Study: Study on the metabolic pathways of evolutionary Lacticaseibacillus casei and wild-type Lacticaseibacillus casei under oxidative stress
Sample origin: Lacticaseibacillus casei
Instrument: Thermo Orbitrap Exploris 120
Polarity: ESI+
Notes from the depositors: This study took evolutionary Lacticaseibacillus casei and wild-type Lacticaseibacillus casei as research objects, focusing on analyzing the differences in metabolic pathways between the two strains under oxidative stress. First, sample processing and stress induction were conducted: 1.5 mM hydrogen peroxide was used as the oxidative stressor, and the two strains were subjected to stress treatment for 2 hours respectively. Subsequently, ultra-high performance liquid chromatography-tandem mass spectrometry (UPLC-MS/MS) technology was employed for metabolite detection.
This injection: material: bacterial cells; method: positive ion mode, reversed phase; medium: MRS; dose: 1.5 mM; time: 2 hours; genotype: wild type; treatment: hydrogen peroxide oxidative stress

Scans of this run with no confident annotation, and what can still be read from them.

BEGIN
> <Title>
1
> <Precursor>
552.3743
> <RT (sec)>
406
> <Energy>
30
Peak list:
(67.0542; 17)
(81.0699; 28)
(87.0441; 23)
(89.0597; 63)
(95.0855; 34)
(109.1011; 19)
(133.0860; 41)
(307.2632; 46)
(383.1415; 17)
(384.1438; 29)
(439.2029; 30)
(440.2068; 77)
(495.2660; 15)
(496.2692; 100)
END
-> Low-mass fragments fit 133.0860 C6H13O3+, 109.1011 C8H13+, 95.0855 C7H11+, 89.0597 C4H9O2+, 87.0441 C4H7O2+, 81.0699 C6H9+, 67.0542 C5H7+. Often a marker: 133.0860 (polyethylene glycol unit), 89.0597 (polyethylene glycol unit); isomers are possible.

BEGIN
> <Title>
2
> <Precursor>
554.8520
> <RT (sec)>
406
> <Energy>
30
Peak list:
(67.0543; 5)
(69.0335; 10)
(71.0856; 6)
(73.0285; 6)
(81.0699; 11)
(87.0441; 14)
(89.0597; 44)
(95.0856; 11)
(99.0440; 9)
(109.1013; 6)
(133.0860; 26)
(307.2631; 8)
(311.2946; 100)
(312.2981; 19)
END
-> Low-mass fragments fit 133.0860 C6H13O3+, 109.1013 C8H13+, 99.0440 C5H7O2+, 95.0856 C7H11+, 89.0597 C4H9O2+, 87.0441 C4H7O2+, 81.0699 C6H9+, 73.0285 C3H5O2+, 71.0856 C5H11+, 69.0335 C4H5O+, 67.0543 C5H7+. Often a marker: 133.0860 (polyethylene glycol unit), 89.0597 (polyethylene glycol unit); isomers are possible. The spectrum may be mixed.

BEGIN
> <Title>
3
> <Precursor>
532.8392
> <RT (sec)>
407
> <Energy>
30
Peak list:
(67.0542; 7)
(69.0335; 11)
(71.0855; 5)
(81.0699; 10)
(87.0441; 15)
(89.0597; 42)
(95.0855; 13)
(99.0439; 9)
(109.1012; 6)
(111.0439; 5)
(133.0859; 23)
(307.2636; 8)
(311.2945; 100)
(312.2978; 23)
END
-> Low-mass fragments fit 133.0859 C6H13O3+, 111.0439 C6H7O2+, 109.1012 C8H13+, 99.0439 C5H7O2+, 95.0855 C7H11+, 89.0597 C4H9O2+, 87.0441 C4H7O2+, 81.0699 C6H9+, 71.0855 C5H11+, 69.0335 C4H5O+, 67.0542 C5H7+. Often a marker: 133.0859 (polyethylene glycol unit), 89.0597 (polyethylene glycol unit); isomers are possible. The spectrum may be mixed.
